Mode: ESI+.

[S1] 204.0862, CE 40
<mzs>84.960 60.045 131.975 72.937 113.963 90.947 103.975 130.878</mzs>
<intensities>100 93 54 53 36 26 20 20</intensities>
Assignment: Ion formula probably C8H14NO5+. Some main peaks are unassigned, so the spectrum may be mixed. The spectrum may be mixed. Observed at 167 s.

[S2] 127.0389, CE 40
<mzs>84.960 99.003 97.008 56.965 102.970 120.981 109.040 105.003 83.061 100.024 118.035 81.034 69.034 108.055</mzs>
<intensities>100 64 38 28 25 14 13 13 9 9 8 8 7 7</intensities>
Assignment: Ion formula probably C6H7O3+. This ion alone may not settle the call. Some main peaks are unassigned, so the spectrum may be mixed. The spectrum may be mixed. Observed at 173 s.

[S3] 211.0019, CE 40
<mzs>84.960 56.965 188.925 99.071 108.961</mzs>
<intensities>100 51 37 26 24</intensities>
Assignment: Likely inorganic or metal-containing ion. The spectrum may be mixed. Observed at 175 s.

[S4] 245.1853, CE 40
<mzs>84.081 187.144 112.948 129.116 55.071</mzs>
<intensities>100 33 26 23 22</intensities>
<annotation>"C5H10N+" "C9H19N2O2+ loss of C3H6O" "" "" ""</annotation>
Assignment: Ion formula probably C12H25N2O3+. Class: Carboxylic acids and derivatives. Observed at 175 s.
Structure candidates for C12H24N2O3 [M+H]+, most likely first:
2-amino-6-(hexanoylamino)hexanoic acid, CCCCCC(=O)NCCCCC(N)C(=O)O: 27%
6-amino-2-(hexanoylamino)hexanoic acid, CCCCCC(=O)NC(CCCCN)C(=O)O: 12%
not listed: 61%

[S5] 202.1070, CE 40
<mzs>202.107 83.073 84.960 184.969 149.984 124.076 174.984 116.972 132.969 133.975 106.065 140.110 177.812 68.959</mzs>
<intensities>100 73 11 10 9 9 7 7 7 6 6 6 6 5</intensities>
<annotation>"C9H16NO4+ precursor" "" "" "" "" "C7H10NO+ loss of C2H6O3" "" "" "" "" "C7H8N+ loss of C2H8O4" "" "" ""</annotation>
Assignment: Ion formula probably C9H16NO4+. Observed at 180 s.

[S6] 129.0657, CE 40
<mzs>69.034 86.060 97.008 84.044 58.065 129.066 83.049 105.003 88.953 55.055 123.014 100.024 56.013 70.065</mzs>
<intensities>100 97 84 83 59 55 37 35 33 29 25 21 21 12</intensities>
<annotation>"C4H5O+ loss of CH4N2O" "C4H8NO+ loss of HNCO" "" "C4H6NO+ loss of CH3NO" "C3H8N+ loss of C2HNO2" "C5H9N2O2+ precursor" "" "" "" "C4H7+ loss of CH2N2O2" "" "" "C2H2NO+ loss of C3H7NO" "C4H8N+ loss of CHNO2"</annotation>
Assignment: Tentatively 5,6-dihydro thymine, CC1CNC(=O)NC1=O or a related isomer (C5H8N2O2, [M+H]+). Observed at 180 s.
Structure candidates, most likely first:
5,6-dihydro thymine, CC1CNC(=O)NC1=O as [M+H]+: 28%
beta-Ureidoisobutyric acid, CC(CNC(N)=O)C(=O)O as [M+H-H2O]+: 10%
not listed: 62%

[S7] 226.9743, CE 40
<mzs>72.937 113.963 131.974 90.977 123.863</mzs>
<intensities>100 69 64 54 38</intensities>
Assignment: Likely inorganic or metal-containing ion. The spectrum may be mixed. Observed at 188 s.

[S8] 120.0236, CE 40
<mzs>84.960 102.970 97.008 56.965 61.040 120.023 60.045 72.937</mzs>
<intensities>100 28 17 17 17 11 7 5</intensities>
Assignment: Likely inorganic or metal-containing ion. Observed at 188 s.

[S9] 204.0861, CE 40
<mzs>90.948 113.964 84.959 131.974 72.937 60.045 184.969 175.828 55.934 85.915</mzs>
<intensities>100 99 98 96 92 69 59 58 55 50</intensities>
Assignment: Ion formula probably C8H14NO5+. Some main peaks are unassigned, so the spectrum may be mixed. The spectrum may be mixed. Observed at 191 s.

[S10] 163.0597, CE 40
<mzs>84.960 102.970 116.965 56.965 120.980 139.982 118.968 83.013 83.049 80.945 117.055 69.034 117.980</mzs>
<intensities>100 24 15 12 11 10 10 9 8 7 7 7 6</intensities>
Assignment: Ion formula probably C6H11O5+. Some main peaks are unassigned, so the spectrum may be mixed. Observed at 194 s.

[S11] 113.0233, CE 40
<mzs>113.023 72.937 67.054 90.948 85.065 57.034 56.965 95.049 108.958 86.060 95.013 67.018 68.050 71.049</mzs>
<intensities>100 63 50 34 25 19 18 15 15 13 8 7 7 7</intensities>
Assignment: Ion formula probably C5H5O3+. This spectrum alone may not be enough to confirm it. Some main peaks are unassigned, so the spectrum may be mixed. The spectrum may be mixed. Observed at 196 s.

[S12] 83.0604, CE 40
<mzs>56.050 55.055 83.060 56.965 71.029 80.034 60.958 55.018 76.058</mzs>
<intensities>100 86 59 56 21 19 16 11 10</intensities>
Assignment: Ion C4H7N2+, likely [M+H]+ of C4H6N2; structure open. The spectrum may be mixed. Observed at 199 s.

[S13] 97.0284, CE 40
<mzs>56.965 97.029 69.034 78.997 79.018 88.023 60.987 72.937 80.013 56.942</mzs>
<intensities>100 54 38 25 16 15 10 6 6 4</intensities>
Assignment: Ion formula probably C5H5O2+. Observed at 202 s.

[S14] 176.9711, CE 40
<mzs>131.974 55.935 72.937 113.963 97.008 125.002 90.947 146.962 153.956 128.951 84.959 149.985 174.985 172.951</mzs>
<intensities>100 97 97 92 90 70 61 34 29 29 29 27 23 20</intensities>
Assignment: Likely inorganic or metal-containing ion. Observed at 204 s.

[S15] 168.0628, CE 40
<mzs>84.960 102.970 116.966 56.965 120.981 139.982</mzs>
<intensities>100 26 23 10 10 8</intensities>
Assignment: Ion formula C6H11NNaO3+; adduct and structure open. This ion alone may not settle the call. Some main peaks are unassigned, so the spectrum may be mixed. Observed at 207 s.

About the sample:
Organism or sample type: Canis lupus familiaris
Instrument: Thermo Q Exactive Orbitrap
Material: serum
This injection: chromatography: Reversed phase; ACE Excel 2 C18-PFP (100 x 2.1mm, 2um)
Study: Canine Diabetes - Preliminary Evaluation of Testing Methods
